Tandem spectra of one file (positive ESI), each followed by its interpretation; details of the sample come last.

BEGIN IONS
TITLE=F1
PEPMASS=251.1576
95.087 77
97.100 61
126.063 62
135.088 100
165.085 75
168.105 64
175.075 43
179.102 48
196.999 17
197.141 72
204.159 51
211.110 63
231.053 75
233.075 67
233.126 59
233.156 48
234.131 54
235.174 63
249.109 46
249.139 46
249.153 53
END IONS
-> Mass differences fit NH3 to 234.131. Low-mass fragments fit 97.100 C7H13+, 95.087 C7H11+. Ranked ion formulas (unconfirmed): C10H23N2O5+, score 0.19. RT 3.4 min.

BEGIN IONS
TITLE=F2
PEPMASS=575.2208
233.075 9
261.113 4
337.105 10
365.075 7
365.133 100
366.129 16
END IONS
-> Likely formula C31H36O9 ([M+Na]+, ion C31H36NaO9+). A better scan would help confirm this. RT 3.2 min.

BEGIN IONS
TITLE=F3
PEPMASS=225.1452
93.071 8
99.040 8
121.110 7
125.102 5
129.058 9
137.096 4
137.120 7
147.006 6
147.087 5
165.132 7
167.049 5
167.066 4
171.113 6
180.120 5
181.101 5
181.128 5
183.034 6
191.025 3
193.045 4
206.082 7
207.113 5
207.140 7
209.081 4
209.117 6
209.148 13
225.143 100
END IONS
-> Mass differences fit 3 H2O to 171.113. Low-mass fragments fit 93.071 C7H9+. RT 3.2 min.

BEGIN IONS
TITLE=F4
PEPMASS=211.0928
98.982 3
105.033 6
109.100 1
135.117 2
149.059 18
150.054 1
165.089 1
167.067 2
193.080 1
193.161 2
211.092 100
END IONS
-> Ranked ion formulas (unconfirmed): C9H16NaO4+, score 0.10. RT 3.1 min.

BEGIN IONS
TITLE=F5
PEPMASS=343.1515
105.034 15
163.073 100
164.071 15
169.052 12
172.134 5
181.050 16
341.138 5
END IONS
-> Ion formula C20H23O5+; adduct and structure open. A better scan would help confirm this. Much of the strong signal is not assigned to this ion. RT 3.2 min.

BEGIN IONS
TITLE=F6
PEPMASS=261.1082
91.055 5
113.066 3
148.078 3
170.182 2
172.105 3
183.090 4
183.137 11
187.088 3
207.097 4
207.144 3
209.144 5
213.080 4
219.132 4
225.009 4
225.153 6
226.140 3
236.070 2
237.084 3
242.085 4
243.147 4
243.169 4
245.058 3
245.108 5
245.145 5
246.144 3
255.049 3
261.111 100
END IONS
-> Ion formula C13H18NaO4+; adduct and structure open. Another ion of the same compound would help confirm this. RT 3.2 min.

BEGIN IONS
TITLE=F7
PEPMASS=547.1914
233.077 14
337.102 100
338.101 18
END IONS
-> Ranked ion formulas (unconfirmed): C26H31N2O11+, score 0.11. RT 3.3 min.

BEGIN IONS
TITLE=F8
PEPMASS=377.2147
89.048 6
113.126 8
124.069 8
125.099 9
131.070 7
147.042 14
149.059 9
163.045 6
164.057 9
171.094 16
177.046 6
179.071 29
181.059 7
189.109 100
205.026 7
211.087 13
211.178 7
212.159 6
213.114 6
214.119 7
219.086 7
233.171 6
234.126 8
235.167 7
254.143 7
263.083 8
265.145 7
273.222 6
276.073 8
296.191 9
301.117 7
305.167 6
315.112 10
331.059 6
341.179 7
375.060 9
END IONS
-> Ion formula C18H33O8+; adduct and structure open. Another ion of the same compound would help confirm this. Much of the strong signal is not assigned to this ion. RT 3.1 min.

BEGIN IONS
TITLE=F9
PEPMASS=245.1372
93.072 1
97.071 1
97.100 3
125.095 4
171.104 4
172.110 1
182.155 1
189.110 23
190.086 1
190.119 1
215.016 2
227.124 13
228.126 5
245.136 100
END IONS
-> Ion formula C12H21O5+; adduct and structure open. A better scan would help confirm this. RT 3.0 min.

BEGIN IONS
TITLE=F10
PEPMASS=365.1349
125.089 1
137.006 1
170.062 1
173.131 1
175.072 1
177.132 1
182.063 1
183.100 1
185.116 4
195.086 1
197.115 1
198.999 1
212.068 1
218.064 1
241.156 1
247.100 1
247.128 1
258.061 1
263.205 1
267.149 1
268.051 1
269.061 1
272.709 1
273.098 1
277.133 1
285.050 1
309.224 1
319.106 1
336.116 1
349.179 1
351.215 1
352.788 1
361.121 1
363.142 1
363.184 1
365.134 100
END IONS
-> Ion formula probably C20H22NaO5+. Another ion of the same compound would help confirm this. RT 3.0 min.

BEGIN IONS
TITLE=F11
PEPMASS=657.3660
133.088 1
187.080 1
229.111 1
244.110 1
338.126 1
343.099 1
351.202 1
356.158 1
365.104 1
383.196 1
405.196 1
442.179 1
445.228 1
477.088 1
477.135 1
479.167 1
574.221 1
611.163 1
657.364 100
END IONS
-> Ion formula C28H58NaO15+; adduct and structure open. Another ion of the same compound would help confirm this. RT 3.0 min.

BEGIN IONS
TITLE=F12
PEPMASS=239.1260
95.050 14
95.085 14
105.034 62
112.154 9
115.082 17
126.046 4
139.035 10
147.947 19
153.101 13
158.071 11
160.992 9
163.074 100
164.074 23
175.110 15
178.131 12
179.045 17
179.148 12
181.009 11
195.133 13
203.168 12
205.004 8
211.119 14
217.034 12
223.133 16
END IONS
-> Mass differences fit CH2O2 + H2O to 175.110. Likely formula C13H18O4 ([M+H]+, ion C13H19O4+). A better scan would help confirm this. RT 3.2 min.
Ranked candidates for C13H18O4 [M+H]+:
  1-(2-hydroxypropoxy)propan-2-yl benzoate, CC(O)COCC(C)OC(=O)c1ccccc1: 0.17
  1-(1-hydroxypropan-2-yloxy)propan-2-yl benzoate, CC(CO)OCC(C)OC(=O)c1ccccc1: 0.08
  2-(2-hydroxypropoxy)propyl benzoate, CC(O)COC(C)COC(=O)c1ccccc1: 0.08
  3-(3-hydroxypropoxy)propyl benzoate, O=C(OCCCOCCCO)c1ccccc1: 0.05
  2-(1-hydroxypropan-2-yloxy)propyl benzoate, CC(CO)OC(C)COC(=O)c1ccccc1: 0.04
  other: 0.58

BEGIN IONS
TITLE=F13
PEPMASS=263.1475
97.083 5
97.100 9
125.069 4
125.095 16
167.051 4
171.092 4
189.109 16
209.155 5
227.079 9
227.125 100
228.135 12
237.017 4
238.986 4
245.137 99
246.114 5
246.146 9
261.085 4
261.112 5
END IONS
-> Mass differences fit H2O to 245.137. Likely formula C12H22O6 ([M+H]+, ion C12H23O6+). A better scan would help confirm this. RT 3.0 min.

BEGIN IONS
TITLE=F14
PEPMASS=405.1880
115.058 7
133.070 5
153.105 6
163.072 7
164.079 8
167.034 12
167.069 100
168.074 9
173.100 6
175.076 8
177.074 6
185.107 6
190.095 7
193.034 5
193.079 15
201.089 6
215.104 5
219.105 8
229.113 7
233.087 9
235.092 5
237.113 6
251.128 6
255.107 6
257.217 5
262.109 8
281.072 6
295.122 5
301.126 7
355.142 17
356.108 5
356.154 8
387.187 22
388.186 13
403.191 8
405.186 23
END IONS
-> Ion formula C22H29O7+; adduct and structure open. A better scan would help confirm this. RT 3.0 min.
Ranked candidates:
  5,5'-Dimethoxysecoisolariciresinol, COc1cc(CC(CO)C(CO)Cc2cc(OC)c(O)c(OC)c2)cc(OC)c1O as [M+H-H2O]+: 0.15
  COc1cc(CCC(=O)c2c(O)cc(O)c(CCC(C)C)c2O)cc(OC)c1O as [M+H]+: 0.05
  other: 0.80

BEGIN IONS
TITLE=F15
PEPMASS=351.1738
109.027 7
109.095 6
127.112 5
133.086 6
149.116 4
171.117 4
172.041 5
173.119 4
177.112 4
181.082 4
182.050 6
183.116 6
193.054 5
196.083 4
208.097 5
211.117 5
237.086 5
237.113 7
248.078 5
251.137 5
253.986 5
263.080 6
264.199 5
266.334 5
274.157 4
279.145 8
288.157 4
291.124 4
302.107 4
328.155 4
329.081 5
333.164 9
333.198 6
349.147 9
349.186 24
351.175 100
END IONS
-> Mass differences fit H2O to 333.164. Low-mass fragments fit 149.116 C7H17O3+. RT 3.2 min.

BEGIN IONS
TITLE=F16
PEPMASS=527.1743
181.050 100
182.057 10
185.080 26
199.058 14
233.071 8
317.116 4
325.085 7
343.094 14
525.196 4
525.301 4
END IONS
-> Likely formula C24H30O13 ([M+H]+, ion C24H31O13+). RT 3.3 min.
Ranked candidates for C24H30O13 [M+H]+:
  COc1cc(C(=O)OCC2OC(Oc3cc(OC)c(OC)c(OC)c3)C(O)C(O)C2O)cc(OC)c1O: 0.18
  COc1cc(OC)c(OC2OC(COC(=O)c3cc(OC)c(O)c(OC)c3)C(O)C(O)C2O)c(OC)c1 (in silico): 0.03
  other: 0.79

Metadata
Organism or sample type: Homo sapiens
Instrument: maXis
Method: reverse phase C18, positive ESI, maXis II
Clinical group: deceased
Material: skin swab
Extract: 80% methanol
Treatment: decomposition of donor body outdoors
Dataset: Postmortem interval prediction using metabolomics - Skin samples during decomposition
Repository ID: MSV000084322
